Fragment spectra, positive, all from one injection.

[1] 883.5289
strong (>30%): 623.5124 [C38H72O4P+]
medium (5-30%): 313.2389 367.2350 865.5410
weak (<5%): 293.1964 311.1981 624.2533 641.6030
Call: Probably PI 38:6, C47H79O13P, as [M+H]+. A better scan would help confirm this. Confidence 0.90. Eluted at 24.1 min.

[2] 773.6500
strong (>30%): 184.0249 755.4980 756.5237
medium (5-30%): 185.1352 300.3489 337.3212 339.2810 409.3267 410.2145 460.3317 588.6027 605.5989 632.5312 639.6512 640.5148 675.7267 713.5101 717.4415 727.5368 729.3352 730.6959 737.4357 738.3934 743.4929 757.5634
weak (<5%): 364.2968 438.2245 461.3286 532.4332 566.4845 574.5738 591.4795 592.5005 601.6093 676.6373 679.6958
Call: Ion formula probably C44H90N2O6P+. A better scan would help confirm this. Eluted at 24.0 min.

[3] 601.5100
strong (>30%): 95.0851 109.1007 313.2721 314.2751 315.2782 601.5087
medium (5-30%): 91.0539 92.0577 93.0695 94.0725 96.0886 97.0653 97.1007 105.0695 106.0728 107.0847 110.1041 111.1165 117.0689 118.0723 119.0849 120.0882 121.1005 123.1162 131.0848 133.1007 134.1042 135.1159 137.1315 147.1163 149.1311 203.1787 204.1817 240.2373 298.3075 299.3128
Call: Low-mass fragments fit 149.1311 C11H17+, 147.1163 C11H15+, 137.1315 C10H17+, 135.1159 C10H15+, 133.1007 C10H13+, 131.0848 C10H11+, 123.1162 C9H15+, 121.1005 C9H13+, 119.0849 C9H11+, 117.0689 C9H9+, 111.1165 C8H15+, 109.1007 C8H13+, 107.0847 C8H11+, 105.0695 C8H9+, 97.1007 C7H13+, 95.0851 C7H11+, 93.0695 C7H9+, 91.0539 C7H7+. No confident formula. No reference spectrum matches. Eluted at 24.5 min.

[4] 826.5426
strong (>30%): 184.0722 [C5H15NO4P+] 341.3029 [C21H41O3+] 627.5320
medium (5-30%): 91.0539 [C7H7+] 93.0696 [C7H9+] 95.0854 [C7H11+] 97.1009 [C7H13+] 102.0543 105.0697 [C8H9+] 109.1006 [C8H13+] 119.0845 [C9H11+] 123.1170 [C9H15+] 133.1010 [C10H13+] 135.1175 178.8669 181.0710 203.1779 [C15H23+] 222.0118 355.2295 [C16H35O8+] 459.7116 598.2856
weak (<5%): 153.8987 160.9679 178.1010 199.0018 199.8952 206.9262 238.2446 272.7995 272.8192 294.2783 [C19H36NO+] 403.4234 479.7704 504.3085 [C25H47NO7P+] 544.2199
Call: Ion formula probably C41H81NO13P+. This ion alone may not settle the call. Confidence 0.53. Eluted at 24.1 min.

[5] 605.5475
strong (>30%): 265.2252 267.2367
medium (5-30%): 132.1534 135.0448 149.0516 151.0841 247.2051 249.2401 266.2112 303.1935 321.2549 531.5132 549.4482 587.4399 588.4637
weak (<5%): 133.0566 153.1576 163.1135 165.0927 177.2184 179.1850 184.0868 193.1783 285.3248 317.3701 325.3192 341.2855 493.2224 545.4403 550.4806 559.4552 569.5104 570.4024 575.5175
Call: Composition C39H73O4+; not identified further. A better scan would help confirm this. Eluted at 24.0 min.

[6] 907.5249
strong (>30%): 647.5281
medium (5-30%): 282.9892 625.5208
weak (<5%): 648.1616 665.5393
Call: C47H81NaO13P+; most likely C47H81O13P as [M+Na]+. No structure assigned. A better scan would help confirm this. Confidence 0.76. Eluted at 24.7 min.

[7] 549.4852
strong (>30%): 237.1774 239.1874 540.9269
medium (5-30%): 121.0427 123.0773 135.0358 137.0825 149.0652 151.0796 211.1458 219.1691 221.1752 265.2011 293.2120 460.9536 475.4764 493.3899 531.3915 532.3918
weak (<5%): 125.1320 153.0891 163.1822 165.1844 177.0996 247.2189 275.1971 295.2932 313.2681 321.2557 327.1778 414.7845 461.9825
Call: Composition C35H65O4+; not identified further. A better scan would help confirm this. Some main peaks are unassigned, so the spectrum may be mixed. Eluted at 24.1 min.

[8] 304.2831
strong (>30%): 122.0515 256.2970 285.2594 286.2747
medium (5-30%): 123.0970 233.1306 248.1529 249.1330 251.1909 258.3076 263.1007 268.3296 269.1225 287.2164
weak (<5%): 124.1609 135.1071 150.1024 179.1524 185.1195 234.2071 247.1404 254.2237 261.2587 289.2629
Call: Ion formula probably C17H38NO3+. Some main peaks are unassigned, so the spectrum may be mixed. Eluted at 24.0 min.

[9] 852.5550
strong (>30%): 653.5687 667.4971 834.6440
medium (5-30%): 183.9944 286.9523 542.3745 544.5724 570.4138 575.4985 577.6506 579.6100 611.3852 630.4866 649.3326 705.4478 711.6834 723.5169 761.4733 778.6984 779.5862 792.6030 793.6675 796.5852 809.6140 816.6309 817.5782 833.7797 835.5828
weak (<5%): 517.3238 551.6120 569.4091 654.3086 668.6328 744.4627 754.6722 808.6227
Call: Ion formula probably C43H83NO13P+. Eluted at 24.3 min.

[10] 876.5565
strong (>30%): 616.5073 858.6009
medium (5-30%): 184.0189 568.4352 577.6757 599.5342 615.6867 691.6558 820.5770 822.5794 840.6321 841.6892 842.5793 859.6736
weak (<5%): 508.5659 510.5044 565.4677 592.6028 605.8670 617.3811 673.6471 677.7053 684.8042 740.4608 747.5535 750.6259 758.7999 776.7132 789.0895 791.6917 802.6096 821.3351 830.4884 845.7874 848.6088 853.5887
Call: Ion formula probably C45H83NO13P+. This ion alone may not settle the call. Some main peaks are unassigned, so the spectrum may be mixed. Eluted at 24.4 min.

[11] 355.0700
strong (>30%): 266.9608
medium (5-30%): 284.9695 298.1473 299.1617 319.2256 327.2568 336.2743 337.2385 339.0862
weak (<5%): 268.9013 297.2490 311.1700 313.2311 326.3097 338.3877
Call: Likely siloxane background ion. A better scan would help confirm this. Confidence 0.76. Eluted at 24.4 min.

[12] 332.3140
strong (>30%): 332.3143 [precursor]
medium (5-30%): 122.0806 [C4H12NO3+] 284.2936 [C18H38NO+ loss of CH4O2]
weak (<5%): 118.0858 [C5H12NO2+] 314.3043 [C19H40NO2+ loss of H2O]
Call: Ion formula probably C19H42NO3+. Confidence 0.62. Eluted at 24.3 min.

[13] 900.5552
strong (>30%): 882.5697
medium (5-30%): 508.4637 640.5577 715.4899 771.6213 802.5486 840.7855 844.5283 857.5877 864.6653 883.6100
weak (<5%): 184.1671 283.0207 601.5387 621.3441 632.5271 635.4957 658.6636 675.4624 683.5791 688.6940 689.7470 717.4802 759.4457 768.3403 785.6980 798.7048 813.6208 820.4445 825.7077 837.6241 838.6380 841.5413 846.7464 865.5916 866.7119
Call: Ion formula probably C47H83NO13P+. This ion alone may not settle the call. Eluted at 24.0 min.

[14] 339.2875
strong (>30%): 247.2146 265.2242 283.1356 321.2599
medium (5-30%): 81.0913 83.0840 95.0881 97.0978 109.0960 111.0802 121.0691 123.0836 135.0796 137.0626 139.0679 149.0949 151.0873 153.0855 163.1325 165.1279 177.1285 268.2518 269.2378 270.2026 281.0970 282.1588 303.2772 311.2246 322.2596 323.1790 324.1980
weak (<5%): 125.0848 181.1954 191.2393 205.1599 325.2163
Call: Ion formula probably C21H39O3+. Some main peaks are unassigned, so the spectrum may be mixed. Eluted at 23.9 min.

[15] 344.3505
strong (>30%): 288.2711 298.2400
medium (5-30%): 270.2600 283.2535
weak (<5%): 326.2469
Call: Composition C21H46NO2+; not identified further. A better scan would help confirm this. Some main peaks are unassigned, so the spectrum may be mixed. Eluted at 24.0 min.

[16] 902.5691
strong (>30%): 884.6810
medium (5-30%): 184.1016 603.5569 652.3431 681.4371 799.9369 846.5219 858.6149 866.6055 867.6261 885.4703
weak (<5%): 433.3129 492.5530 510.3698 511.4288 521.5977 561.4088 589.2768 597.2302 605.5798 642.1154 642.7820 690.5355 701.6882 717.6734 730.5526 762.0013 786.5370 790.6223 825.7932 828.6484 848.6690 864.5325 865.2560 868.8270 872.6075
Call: Ion formula probably C47H85NO13P+. This ion alone may not settle the call. Some main peaks are unassigned, so the spectrum may be mixed. Eluted at 24.5 min.

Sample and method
Source: Homo sapiens
Instrument: LTQ Orbitrap Velos
Preparation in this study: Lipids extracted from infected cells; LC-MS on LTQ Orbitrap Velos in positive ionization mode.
Sample: time: 0 h post-infection; dose: MOI 5; treatment: icSARS-CoV infection; material: cells; strain: 2B4; method: lipidomics, positive ionization, LTQ Orbitrap Velos
Project: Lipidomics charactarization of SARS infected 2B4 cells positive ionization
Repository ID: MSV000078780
